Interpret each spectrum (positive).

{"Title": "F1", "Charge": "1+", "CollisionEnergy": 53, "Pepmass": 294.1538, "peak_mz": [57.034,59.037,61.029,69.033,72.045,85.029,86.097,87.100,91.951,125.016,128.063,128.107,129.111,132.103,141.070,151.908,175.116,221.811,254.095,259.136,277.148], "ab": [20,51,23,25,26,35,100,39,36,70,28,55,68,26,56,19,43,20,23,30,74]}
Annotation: Ion C12H24NO7+, likely [M+H]+ of C12H23NO7; structure open. Likely class: Carboxylic acids and derivatives. Confidence 0.77. tR 383 s.
Assigned peaks: m/z 141.070 C11H9+ | m/z 132.103 C6H14NO2+ | m/z 128.107 C7H14NO+ | m/z 128.063 C10H8+• | m/z 86.097 C5H12N+ | m/z 85.029 C4H5O2+ | m/z 72.045 C3H6NO+ | m/z 69.033 C4H5O+ | m/z 61.029 C2H5O2+ | m/z 57.034 C3H5O+

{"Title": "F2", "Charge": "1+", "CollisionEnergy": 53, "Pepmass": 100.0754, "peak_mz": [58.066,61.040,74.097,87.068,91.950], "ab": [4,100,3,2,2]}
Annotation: Ion formula probably C5H10NO+. This scan alone may not settle the call. Some main peaks are unassigned, so the spectrum may be mixed. tR 386 s.

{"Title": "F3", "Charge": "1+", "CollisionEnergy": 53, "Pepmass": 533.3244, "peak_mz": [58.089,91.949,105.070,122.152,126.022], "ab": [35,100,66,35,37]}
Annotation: Ion formula probably C26H49N2O7S+. This scan alone may not settle the call. Some main peaks are unassigned, so the spectrum may be mixed. tR 387 s.

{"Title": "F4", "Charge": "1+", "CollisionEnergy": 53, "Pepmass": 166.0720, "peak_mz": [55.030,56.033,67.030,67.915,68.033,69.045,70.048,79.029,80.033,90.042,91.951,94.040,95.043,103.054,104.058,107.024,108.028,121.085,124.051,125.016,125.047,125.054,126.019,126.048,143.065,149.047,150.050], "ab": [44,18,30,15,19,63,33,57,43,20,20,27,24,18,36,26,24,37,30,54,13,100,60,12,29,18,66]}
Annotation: Ion C6H8N5O+, likely [M+H]+ of C6H7N5O; structure open. Some main peaks are unassigned, so the spectrum may be mixed. tR 396 s.

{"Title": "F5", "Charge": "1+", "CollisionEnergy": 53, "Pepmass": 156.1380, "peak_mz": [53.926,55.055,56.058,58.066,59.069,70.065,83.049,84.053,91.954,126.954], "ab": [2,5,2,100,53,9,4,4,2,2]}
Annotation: Likely Triacetonamine, CC1(C)CC(=O)CC(C)(C)N1 (C9H17NO, [M+H]+). Likely class: Piperidines. Confidence 0.86. tR 403 s.
Assigned peaks: m/z 83.049 C5H7O+ (loss of C4H11N) | m/z 70.065 C4H8N+ (loss of C5H10O) | m/z 58.066 C3H8N+ (loss of C6H10O) | m/z 55.055 C4H7+
Possible structures for C9H17NO [M+H]+ (probability): Triacetonamine, CC1(C)CC(=O)CC(C)(C)N1 0.86 | something else 0.14

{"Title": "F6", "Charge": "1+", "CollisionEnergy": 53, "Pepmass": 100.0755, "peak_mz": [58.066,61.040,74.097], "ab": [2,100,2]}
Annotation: Ion formula probably C5H10NO+. This scan alone may not settle the call. Some main peaks are unassigned, so the spectrum may be mixed. tR 409 s.

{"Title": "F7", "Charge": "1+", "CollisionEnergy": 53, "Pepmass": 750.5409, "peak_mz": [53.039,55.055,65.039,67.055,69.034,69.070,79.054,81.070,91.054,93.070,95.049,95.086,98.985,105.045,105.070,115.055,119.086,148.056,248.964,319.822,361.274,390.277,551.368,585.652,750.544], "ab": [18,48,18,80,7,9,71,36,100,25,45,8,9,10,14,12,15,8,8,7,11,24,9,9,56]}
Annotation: Ion formula probably C43H77NO7P+. Confidence 0.57. tR 410 s.
Assigned peaks: m/z 750.544 precursor | m/z 390.277 C20H41NO4P+ | m/z 361.274 C23H37O3+ | m/z 119.086 C9H11+ | m/z 115.055 C9H7+ | m/z 105.070 C8H9+ | m/z 98.985 H4O4P+ | m/z 95.086 C7H11+ | m/z 95.049 C6H7O+ | m/z 93.070 C7H9+ | m/z 91.054 C7H7+ | m/z 81.070 C6H9+ | m/z 79.054 C6H7+ | m/z 69.070 C5H9+ | m/z 69.034 C4H5O+ | m/z 67.055 C5H7+ | m/z 65.039 C5H5+ | m/z 55.055 C4H7+ | m/z 53.039 C4H5+

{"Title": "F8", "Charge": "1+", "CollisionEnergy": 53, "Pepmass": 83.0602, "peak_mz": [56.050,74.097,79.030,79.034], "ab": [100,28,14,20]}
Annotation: Ion C4H7N2+, likely [M+H]+ of C4H6N2; structure open. Confidence 0.77. tR 416 s.
Assigned peaks: m/z 56.050 C3H6N+ (loss of HCN)
Possible structures for C4H6N2 [M+H]+ (probability): Fomepizole, Cc1cn[nH]c1 0.41 | 1-Methylimidazole, Cn1ccnc1 0.12 | 4-methylimidazole, Cc1cnc[nH]1 0.05 | something else 0.42

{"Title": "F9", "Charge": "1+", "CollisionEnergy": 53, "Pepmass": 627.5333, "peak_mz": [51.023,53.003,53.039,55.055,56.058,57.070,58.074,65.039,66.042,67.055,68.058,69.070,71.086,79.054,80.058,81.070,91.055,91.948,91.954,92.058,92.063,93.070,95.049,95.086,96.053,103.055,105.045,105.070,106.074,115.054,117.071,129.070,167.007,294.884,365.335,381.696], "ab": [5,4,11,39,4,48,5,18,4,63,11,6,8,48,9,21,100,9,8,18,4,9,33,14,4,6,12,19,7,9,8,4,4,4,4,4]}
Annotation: Tentative formulas, best first: C41H71O4+ 0.89. If C41H71O4+: peaks explained: 129.070 C10H9+, 117.071 C9H9+, 115.054 C9H7+, 105.070 C8H9+, 103.055 C8H7+, 95.086 C7H11+, 95.049 C6H7O+, 93.070 C7H9+, 91.055 C7H7+, 81.070 C6H9+, 79.054 C6H7+, 71.086 C5H11+, 69.070 C5H9+, 67.055 C5H7+, 65.039 C5H5+, 57.070 C4H9+, 55.055 C4H7+, 53.039 C4H5+, 53.003 C3HO+, 51.023 C4H3+. tR 417 s.

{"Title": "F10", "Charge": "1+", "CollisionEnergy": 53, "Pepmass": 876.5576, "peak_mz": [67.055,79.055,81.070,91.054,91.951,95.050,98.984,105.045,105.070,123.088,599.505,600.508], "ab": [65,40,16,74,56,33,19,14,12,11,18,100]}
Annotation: Not annotated. tR 423 s.

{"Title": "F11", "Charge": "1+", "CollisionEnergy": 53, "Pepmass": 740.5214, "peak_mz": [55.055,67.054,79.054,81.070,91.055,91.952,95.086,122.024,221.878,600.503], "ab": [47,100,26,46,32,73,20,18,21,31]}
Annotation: Tentatively the lipid PE 36:4 (C41H74NO8P, [M+H]+). Confidence 0.65. tR 426 s.
Assigned peaks: m/z 122.024 C6H4NO2+ | m/z 95.086 C7H11+ | m/z 91.055 C7H7+ | m/z 81.070 C6H9+ | m/z 79.054 C6H7+ | m/z 67.054 C5H7+ | m/z 55.055 C4H7+

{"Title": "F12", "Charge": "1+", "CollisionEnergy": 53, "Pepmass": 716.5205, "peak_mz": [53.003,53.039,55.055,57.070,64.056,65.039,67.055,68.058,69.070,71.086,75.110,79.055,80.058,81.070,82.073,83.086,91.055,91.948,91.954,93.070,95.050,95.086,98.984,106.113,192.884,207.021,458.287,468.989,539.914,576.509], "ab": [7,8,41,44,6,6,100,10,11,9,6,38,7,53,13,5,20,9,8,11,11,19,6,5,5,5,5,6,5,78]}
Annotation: Ion formula probably C39H75NO8P+. Confidence 0.80. tR 427 s.
Assigned peaks: m/z 207.021 C10H8O3P+ | m/z 98.984 H4O4P+ | m/z 95.086 C7H11+ | m/z 95.050 C6H7O+ | m/z 93.070 C7H9+ | m/z 91.055 C7H7+ | m/z 83.086 C6H11+ | m/z 81.070 C6H9+ | m/z 79.055 C6H7+ | m/z 71.086 C5H11+ | m/z 69.070 C5H9+ | m/z 67.055 C5H7+ | m/z 65.039 C5H5+ | m/z 57.070 C4H9+ | m/z 55.055 C4H7+ | m/z 53.039 C4H5+ | m/z 53.003 C3HO+

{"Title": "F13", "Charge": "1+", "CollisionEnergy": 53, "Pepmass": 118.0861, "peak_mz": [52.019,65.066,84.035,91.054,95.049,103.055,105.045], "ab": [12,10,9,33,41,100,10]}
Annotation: The ion is C5H12NO2+. Some main peaks are unassigned, so the spectrum may be mixed. tR 430 s.

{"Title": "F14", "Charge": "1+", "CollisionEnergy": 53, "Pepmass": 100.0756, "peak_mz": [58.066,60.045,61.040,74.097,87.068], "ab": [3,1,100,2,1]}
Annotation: The ion is C5H10NO+. Some main peaks are unassigned, so the spectrum may be mixed. tR 433 s.

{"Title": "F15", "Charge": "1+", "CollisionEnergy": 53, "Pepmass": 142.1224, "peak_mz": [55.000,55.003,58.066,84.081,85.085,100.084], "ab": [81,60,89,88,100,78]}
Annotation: The ion is C8H16NO+. Some main peaks are unassigned, so the spectrum may be mixed. tR 433 s.

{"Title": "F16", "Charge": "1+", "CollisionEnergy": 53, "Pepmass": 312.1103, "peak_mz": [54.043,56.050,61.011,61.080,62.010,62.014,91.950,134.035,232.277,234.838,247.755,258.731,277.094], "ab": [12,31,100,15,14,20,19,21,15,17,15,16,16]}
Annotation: The ion is C11H22NO7S+. This scan alone may not settle the call. tR 437 s.

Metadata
Organism or sample type: Rattus norvegicus
MS platform: Thermo Q Exactive Orbitrap
Sample: material: serum; time: 3 weeks treatment; health: control (group housed); dose: 15 mg/kg/day; treatment: fluoxetine; chromatography: HILIC; SeQuant ZIC-HILIC (150 x 2.1mm,5um)
Data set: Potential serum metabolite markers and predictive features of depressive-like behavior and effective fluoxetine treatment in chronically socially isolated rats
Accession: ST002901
